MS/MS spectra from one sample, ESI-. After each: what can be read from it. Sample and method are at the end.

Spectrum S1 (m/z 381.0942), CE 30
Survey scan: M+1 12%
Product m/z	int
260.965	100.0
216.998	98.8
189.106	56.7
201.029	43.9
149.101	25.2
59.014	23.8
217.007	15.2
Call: Losses from the precursor: C6H12O6 to 201.029. Small ions: 59.014 C2H3O2-. Elutes at 274 s.

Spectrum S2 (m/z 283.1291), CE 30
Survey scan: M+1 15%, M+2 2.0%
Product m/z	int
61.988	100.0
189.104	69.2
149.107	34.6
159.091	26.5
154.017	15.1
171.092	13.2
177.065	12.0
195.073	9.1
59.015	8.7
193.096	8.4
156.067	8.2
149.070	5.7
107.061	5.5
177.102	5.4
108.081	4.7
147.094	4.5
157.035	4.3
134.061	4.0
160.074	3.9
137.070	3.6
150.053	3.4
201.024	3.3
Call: Candidate ion formulas, none certain: C13H19N2O5-, score 0.59. If C13H19N2O5-: main product ions: 193.096 C10H13N2O2-, 189.104 C11H13N2O-, 177.102 C10H13N2O-, 177.065 C9H9N2O2-, 171.092 C11H11N2-, 159.091 C10H11N2-, 156.067 C7H10NO3-, 149.107 C9H13N2-, 108.081 C7H10N-, 107.061 C6H7N2-, 59.015 C2H3O2-. Elutes at 272 s.

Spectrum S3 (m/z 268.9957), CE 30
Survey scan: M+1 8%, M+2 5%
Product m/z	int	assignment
129.019	100.0	C5H5O4- loss of C2H4O5S
189.040	41.2	C7H9O6- loss of SO3
99.007	12.1	C4H3O3- loss of C3H6O6S
174.014	10.5
96.961	5.6	HO4S- loss of C7H8O5
71.015	2.6
Call: Likely formula C7H10O9S ([M-H]-, ion C7H9O9S-). Elutes at 284 s.
Chance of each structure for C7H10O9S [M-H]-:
  COC1=C(OS(=O)(=O)O)C(=O)OC1C(O)CO (in silico) 0.13
  COC1=C(OS(=O)(=O)O)C(C(O)CO)OC1=O (in silico) 0.08
  other 0.79

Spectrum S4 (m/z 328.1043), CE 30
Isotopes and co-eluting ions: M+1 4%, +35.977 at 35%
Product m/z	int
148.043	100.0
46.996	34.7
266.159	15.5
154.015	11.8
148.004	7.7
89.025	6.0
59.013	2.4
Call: Losses from the precursor: C6H12O6 to 148.043. Candidate ion formulas, none certain: C11H22NO8S-, score 0.08. Elutes at 285 s.

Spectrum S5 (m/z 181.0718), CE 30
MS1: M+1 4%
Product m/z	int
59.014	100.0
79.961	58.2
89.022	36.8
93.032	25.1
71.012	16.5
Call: Tentatively Mannitol, OCC(O)C(O)C(O)C(O)CO or a related isomer (C6H14O6, [M-H]-). Some main peaks are unassigned, so the spectrum may be mixed. Elutes at 287 s.

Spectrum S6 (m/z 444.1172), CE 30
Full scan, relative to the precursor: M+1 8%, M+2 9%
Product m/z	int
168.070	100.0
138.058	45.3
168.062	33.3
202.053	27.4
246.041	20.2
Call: Candidate ion formulas, none certain: C15H26NO12S-, score 0.69; C17H23N3O9P-, score 0.16. If C15H26NO12S-: fragment formulas: 202.053 C8H12NO3S-, 168.070 C5H14NO3S-, 138.058 C4H12NO2S-. Elutes at 286 s.

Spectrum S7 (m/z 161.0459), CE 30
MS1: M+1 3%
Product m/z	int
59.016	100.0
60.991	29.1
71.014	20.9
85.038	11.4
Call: Ion formula C6H9O5-; adduct and structure open. Some main peaks are unassigned, so the spectrum may be mixed. Elutes at 283 s.

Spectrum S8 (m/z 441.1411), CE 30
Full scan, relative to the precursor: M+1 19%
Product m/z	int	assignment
441.143	100.0	C20H25O11- precursor
381.121	29.3	C18H21O9- loss of C2H4O2
279.091	11.3
351.109	10.7	C17H19O8- loss of C3H6O3
321.093	10.0
349.096	4.0	C17H17O8- loss of C3H8O3
157.031	2.4
261.072	1.8
113.025	1.5	C5H5O3-
259.065	1.5	C7H15O10- loss of C13H10O
187.043	1.4	C4H11O8-
289.075	1.4	C8H17O11- loss of C12H8
125.026	1.4
161.044	1.1
169.030	0.9
71.014	0.8
101.026	0.7
253.088	0.6
85.030	0.6
Call: Ion formula C20H25O11-; adduct and structure open. A better scan would help confirm this. Elutes at 292 s.

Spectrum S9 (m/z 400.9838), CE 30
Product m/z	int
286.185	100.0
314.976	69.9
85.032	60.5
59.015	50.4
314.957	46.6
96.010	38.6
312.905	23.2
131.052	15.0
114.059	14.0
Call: Small ions: 96.010 C4H2NO2-, 59.015 C2H3O2-. The spectrum may be mixed. Elutes at 273 s.

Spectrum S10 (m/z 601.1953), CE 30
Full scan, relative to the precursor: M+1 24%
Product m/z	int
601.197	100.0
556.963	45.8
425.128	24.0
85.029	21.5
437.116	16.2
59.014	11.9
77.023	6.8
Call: Small ions: 77.023 C2H5O3-, 59.014 C2H3O2-. Elutes at 274 s.

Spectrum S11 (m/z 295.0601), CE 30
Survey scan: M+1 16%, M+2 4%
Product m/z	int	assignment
295.059	100.0	C9H15N2O7S- precursor
154.018	22.0	C3H8NO4S- loss of C6H7NO3
136.992	16.3	C3H5O4S- loss of C6H10N2O3
157.059	5.9
80.969	5.1
158.045	4.8	C6H8NO4- loss of C3H7NO3S
79.959	2.3
96.038	1.9
197.094	1.8	C9H13N2O3- loss of H2O4S
96.048	0.9
Call: Tentative composition C9H15N2O7S-. Elutes at 286 s.

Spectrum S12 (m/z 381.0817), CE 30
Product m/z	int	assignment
289.072	100.0	C15H13O6- loss of C2H4O4
99.007	32.9	C4H3O3-
73.000	6.3
Call: Tentative composition C17H17O10-. This ion alone may not settle the call. Elutes at 282 s.

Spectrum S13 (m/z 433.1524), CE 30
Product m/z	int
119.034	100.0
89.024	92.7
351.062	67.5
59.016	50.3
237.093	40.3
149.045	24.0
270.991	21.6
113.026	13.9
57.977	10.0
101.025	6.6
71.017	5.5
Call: Small ions: 113.026 C5H5O3-, 59.016 C2H3O2-. Elutes at 292 s.

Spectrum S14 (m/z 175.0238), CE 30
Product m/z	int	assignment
59.015	100.0	C2H3O2- loss of C4H4O4
72.994	5.3	C2HO3- loss of C4H6O3
132.981	3.7
114.966	2.8
100.931	2.6
Call: Ion formula C6H7O6-; adduct and structure open. A better scan would help confirm this. The spectrum may be mixed. Elutes at 286 s.

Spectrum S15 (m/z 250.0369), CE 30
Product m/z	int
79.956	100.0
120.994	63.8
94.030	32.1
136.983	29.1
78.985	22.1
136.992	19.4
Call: Losses from the precursor: C5H7NO3 to 120.994. Candidate ion formulas, none certain: C8H12NO6S-, score 0.29. The spectrum may be mixed. Elutes at 282 s.

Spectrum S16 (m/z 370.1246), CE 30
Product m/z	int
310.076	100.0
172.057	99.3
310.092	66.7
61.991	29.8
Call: Tentative composition C17H21O9-. What was isolated is the M+1 isotope of that ion. Elutes at 285 s.

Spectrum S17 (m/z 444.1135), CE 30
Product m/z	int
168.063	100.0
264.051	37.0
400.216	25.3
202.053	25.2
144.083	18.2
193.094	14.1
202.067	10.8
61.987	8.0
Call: Losses from the precursor: C6H12O6 to 264.051. Candidate ion formulas, none certain: C18H22NO12-, score 0.62. If right, neutral C18H23NO12, [M-H]-. If C18H22NO12-: main product ions: 264.051 C12H10NO6-, 202.067 C15H8N-, 202.053 C11H8NO3-, 144.083 C10H10N-. Elutes at 287 s.

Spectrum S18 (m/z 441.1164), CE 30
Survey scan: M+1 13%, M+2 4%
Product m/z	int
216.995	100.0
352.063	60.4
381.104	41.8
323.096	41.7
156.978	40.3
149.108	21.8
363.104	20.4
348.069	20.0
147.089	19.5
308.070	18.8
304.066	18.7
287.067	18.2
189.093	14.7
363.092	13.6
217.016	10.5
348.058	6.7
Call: Candidate ion formulas, none certain: C17H22N4O8P-, score 0.11. Elutes at 272 s.

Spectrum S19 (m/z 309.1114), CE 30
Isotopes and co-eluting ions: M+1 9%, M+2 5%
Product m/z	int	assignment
146.081	100.0	C6H12NO3- loss of C5H9NO3S
217.122	20.1
309.113	6.0	C11H21N2O6S- precursor
64.971	4.9	HO2S-
61.990	3.2
71.051	2.9
Call: Likely formula C11H22N2O6S ([M-H]-, ion C11H21N2O6S-). Class: Carboxylic acids and derivatives. A better scan would help confirm this. Elutes at 271 s.
Chance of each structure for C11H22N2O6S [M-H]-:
  CC(C)(CO)C(O)C(=O)NCCC(=O)NCCS(=O)O (in silico) 0.20
  other 0.80

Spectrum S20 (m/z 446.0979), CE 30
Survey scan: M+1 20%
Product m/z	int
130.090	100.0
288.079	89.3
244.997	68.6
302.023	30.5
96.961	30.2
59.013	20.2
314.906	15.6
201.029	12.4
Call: Small ions: 59.013 C2H3O2-. Candidate ion formulas, none certain: C14H26NO11P2-, score 0.22. Elutes at 274 s.

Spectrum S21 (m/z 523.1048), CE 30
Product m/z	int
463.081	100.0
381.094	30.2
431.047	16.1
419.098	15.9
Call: Tentative composition C23H23O14-. A better scan would help confirm this. Some main peaks are unassigned, so the spectrum may be mixed. Elutes at 271 s.

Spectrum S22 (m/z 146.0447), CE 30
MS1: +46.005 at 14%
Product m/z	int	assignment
84.044	100.0	C4H6NO- loss of CH2O3
41.996	42.4
41.004	41.9	C2HO- loss of C3H7NO3
98.025	21.6	C4H4NO2- loss of CH4O2
42.035	14.1	C2H4N- loss of C3H4O4
Call: Tentatively N-acetylserine, CC(=O)NC(CO)C(=O)O (C5H9NO4, [M-H]-). Elutes at 282 s.
Chance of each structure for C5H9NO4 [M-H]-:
  N-acetylserine, CC(=O)NC(CO)C(=O)O 0.54
  other 0.46

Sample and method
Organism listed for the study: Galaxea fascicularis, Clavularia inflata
MS platform: ABI Sciex 6600 TripleTOF
Time: 72 h
Treatment: heat stress (33 °C)
Method: HILIC, negative mode
Material: whole coral holobiont
Sample: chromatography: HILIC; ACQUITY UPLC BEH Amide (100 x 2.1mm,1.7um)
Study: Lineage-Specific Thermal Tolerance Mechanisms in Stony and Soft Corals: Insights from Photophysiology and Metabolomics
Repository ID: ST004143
